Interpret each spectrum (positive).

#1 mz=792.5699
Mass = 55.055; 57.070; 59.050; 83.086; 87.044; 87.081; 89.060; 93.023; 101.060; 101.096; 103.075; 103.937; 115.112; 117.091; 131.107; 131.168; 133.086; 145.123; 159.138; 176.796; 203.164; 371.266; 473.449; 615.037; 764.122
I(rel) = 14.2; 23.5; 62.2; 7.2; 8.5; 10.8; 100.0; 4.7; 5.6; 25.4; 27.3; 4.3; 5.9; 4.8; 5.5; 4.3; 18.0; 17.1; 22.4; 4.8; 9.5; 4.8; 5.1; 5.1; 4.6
annotation = C4H7+; C4H9+; C3H7O+; C6H11+; C4H7O2+; C5H11O+; C4H9O2+; -; C5H9O2+; C6H13O+; C5H11O2+; -; C7H15O+; C6H13O2+; C7H15O2+; -; C6H13O3+; C8H17O2+; C9H19O2+; -; C11H23O3+; -; -; -; -
Call: Best ion formula, uncertain: C38H82NO15+. Confidence 0.76. Retention time: 283 s.

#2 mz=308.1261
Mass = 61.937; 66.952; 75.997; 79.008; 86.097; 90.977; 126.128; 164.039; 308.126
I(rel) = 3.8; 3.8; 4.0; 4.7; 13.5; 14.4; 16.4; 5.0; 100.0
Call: Composition C17H19NNaO3+; not identified further. Another ion of the same compound would help confirm this. Retention time: 279 s.

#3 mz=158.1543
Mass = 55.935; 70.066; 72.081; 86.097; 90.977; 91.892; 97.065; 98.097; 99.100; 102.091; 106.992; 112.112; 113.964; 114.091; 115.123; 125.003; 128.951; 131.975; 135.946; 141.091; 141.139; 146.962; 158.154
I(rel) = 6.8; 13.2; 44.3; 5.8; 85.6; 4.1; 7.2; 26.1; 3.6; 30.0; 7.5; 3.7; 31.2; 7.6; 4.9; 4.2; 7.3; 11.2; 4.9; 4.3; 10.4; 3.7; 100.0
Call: C9H20NO+; most likely C9H19NO as [M+H]+. No structure assigned. Retention time: 272 s.

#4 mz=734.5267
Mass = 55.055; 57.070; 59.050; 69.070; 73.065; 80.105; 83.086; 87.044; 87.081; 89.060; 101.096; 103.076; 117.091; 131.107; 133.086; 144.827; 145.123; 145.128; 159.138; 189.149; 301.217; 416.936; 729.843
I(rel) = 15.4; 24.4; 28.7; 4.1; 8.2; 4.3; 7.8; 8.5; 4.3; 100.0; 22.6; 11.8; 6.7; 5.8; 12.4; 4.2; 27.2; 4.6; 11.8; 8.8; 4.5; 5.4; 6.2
annotation = C4H7+; C4H9+; C3H7O+; C5H9+; C4H9O+; -; C6H11+; C4H7O2+; C5H11O+; C4H9O2+; C6H13O+; C5H11O2+; C6H13O2+; C7H15O2+; C6H13O3+; -; C8H17O2+; -; C9H19O2+; C10H21O3+; C20H29O2+; -; -
Call: C35H76NO14+; most likely C35H72O14 as [M+NH4]+. No structure assigned. Likely class: Organooxygen compounds. Confidence 0.88. Retention time: 270 s.

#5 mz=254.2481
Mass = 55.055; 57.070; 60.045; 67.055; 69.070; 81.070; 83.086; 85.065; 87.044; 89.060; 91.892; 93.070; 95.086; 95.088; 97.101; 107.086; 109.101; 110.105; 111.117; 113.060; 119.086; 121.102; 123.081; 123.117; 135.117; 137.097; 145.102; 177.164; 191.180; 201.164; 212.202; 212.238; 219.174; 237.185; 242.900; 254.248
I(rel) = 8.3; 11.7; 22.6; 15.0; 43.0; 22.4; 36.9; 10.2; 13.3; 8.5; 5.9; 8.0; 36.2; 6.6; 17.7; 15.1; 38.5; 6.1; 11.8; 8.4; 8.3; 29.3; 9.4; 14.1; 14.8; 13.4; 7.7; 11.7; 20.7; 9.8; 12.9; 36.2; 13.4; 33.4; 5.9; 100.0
annotation = C4H7+; C4H9+; C2H6NO+; C5H7+; C5H9+; C6H9+; C6H11+; C5H9O+; -; -; -; C7H9+; C7H11+; -; C7H13+; C8H11+; C8H13+; -; C8H15+; -; C9H11+; C9H13+; C8H11O+; C9H15+; C10H15+; C9H13O+; -; C13H21+ loss of C3H11NO; C14H23+ loss of C2H9NO; -; C13H26NO+ loss of C3H6; C14H30N+ loss of C2H2O; -; -; -; C16H32NO+ precursor
Call: Best ion formula, uncertain: C16H32NO+. Confidence 0.84. Retention time: 273 s.

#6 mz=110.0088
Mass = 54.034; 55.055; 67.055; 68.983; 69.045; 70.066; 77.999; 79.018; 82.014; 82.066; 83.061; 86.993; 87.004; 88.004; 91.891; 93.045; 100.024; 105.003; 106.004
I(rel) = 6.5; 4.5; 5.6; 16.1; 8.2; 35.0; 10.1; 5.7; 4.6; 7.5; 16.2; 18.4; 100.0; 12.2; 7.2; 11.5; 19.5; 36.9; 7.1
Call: Reads as magnesium adduct ion (MgC3H4NO2+). Confidence 0.78. Retention time: 278 s.

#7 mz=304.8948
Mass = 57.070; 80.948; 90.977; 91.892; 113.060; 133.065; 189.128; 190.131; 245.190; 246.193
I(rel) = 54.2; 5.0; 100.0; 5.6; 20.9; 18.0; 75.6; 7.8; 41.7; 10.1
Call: Likely inorganic or metal-containing ion. A better scan would help confirm this. Confidence 0.78. Retention time: 267 s.

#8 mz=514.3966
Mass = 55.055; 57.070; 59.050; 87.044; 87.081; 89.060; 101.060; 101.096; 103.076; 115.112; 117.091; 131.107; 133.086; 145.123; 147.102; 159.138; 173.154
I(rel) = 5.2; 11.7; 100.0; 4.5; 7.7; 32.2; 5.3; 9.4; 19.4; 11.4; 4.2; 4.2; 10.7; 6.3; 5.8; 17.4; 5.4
annotation = C4H7+; C4H9+; C3H7O+; C4H7O2+; C5H11O+; C4H9O2+; C5H9O2+; C6H13O+; C5H11O2+; C7H15O+; C6H13O2+; C7H15O2+; C6H13O3+; C8H17O2+; C7H15O3+; C9H19O2+; C10H21O2+
Call: Best ion formula, uncertain: C25H56NO9+. Confidence 0.58. Retention time: 281 s.

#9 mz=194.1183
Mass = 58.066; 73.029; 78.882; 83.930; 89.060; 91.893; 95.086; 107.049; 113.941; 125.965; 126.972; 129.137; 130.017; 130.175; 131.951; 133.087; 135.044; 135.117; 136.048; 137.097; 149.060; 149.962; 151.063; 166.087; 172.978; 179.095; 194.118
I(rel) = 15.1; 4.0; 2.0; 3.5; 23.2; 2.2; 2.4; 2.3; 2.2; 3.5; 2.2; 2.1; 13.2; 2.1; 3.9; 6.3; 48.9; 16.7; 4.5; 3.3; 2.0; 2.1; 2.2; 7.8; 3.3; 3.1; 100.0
annotation = C3H8N+; C3H5O2+; -; -; -; -; C7H11+ loss of C4H5NO2; C7H7O+ loss of C4H9NO; -; -; -; -; -; -; -; -; C8H7O2+ loss of C3H9N; C10H15+ loss of CHNO2; -; C9H13O+ loss of C2H3NO; C9H9O2+ loss of C2H7N; -; -; C9H12NO2+ loss of C2H4; -; -; C11H16NO2+ precursor
Call: Best ion formula, uncertain: C11H16NO2+. Confidence 0.66. Retention time: 281 s.
Possible structures for C11H16NO2 [M]+ (probability): (3-carboxyphenyl)methyl-trimethylazanium, C[N+](C)(C)Cc1cccc(C(=O)O)c1 38% | (4-carboxyphenyl)methyl-trimethylazanium, C[N+](C)(C)Cc1ccc(C(=O)O)cc1 5% | not listed 57%

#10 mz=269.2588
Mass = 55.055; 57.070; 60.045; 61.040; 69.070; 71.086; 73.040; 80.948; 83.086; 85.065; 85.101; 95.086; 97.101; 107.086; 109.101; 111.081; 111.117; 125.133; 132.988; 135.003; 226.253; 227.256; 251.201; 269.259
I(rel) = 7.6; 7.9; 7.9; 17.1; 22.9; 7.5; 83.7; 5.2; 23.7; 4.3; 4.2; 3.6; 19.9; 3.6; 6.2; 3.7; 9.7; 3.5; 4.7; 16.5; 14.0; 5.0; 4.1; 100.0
annotation = C4H7+; C4H9+; C2H6NO+; -; C5H9+; C5H11+; C2H5N2O+; -; C6H11+; C5H9O+; C6H13+; C7H11+; C7H13+; C8H11+; C8H13+; C7H11O+; C8H15+; C9H17+; -; -; C15H32N+ loss of HNCO; -; -; C16H33N2O+ precursor
Call: C16H33N2O+; most likely C16H32N2O as [M+H]+. No structure assigned. Confidence 0.78. Retention time: 284 s.

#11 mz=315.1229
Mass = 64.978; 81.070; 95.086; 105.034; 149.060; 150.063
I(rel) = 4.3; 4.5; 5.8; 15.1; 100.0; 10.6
annotation = -; C6H9+; C7H11+; C7H5O+; C9H9O2+; -
Call: Tentatively Diethylene glycol dibenzoate, O=C(OCCOCCOC(=O)c1ccccc1)c1ccccc1 (C18H18O5, [M+H]+). Confidence 0.65. Retention time: 271 s.
Possible structures for C18H18O5 [M+H]+ (probability): Diethylene glycol dibenzoate, O=C(OCCOCCOC(=O)c1ccccc1)c1ccccc1 65% | not listed 35%

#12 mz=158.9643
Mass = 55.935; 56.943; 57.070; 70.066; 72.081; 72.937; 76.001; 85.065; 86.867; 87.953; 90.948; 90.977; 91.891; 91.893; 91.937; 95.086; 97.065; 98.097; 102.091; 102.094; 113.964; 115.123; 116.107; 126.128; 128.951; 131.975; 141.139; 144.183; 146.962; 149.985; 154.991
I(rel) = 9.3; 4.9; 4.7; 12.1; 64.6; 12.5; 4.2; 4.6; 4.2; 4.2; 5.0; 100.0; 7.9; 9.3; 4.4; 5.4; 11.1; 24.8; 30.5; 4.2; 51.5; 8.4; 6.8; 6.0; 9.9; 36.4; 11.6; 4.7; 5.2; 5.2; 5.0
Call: Likely inorganic or metal-containing ion. A better scan would help confirm this. Confidence 0.78. Retention time: 270 s.

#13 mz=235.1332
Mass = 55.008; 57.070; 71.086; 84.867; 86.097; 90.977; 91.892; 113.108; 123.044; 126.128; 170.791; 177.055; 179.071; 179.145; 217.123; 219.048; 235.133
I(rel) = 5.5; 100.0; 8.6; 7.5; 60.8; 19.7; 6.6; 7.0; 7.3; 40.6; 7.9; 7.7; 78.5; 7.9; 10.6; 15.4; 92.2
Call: Neutral losses: H2O to 217.123, C4H8 to 179.071. By mass alone: 126.128 C8H16N+, 123.044 C7H7O2+, 113.108 C6H13N2+, 86.097 C5H12N+, 71.086 C5H11+, 57.070 C4H9+. No formula scored well. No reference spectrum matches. Retention time: 282 s.

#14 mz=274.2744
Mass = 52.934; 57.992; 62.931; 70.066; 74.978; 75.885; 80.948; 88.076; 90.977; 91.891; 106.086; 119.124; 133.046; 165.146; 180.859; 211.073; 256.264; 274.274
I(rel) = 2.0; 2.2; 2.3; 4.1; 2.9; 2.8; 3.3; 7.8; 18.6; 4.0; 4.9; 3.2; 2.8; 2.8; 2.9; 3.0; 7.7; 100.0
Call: Composition C16H36NO2+; not identified further. Retention time: 279 s.

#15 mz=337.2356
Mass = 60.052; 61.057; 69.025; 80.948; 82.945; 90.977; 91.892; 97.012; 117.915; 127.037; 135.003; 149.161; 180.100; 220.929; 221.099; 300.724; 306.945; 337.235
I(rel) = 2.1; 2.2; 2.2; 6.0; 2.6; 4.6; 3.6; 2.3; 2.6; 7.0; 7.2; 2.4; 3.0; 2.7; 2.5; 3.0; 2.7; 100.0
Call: Composition C18H34NaO4+; not identified further. Another ion of the same compound would help confirm this. Retention time: 286 s.

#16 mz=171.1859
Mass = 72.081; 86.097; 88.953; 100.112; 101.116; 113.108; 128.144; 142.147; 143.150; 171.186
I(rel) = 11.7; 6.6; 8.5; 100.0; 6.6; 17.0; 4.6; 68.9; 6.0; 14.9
annotation = C4H10N+ loss of C6H13N; C5H12N+ loss of C5H11N; -; C6H14N+ loss of C4H9N; -; C6H13N2+ loss of C4H10; C8H18N+ loss of C2H5N; -; -; C10H23N2+ precursor
Call: C10H23N2+; most likely C10H22N2 as [M+H]+. No structure assigned. Confidence 0.88. Retention time: 274 s.
Possible structures for C10H22N2 [M+H]+ (probability): N,N,N',N'-tetraethylethene-1,2-diamine, CCN(C=CN(CC)CC)CC 17% | not listed 83%

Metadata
Organism or sample type: Homo sapiens
Acquired on: Q Exactive
Study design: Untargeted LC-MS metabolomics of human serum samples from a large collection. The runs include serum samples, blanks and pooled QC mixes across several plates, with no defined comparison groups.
Run details: material: serum
Project: U19 T1000 Serum Untargeted Metabolomics
Tags: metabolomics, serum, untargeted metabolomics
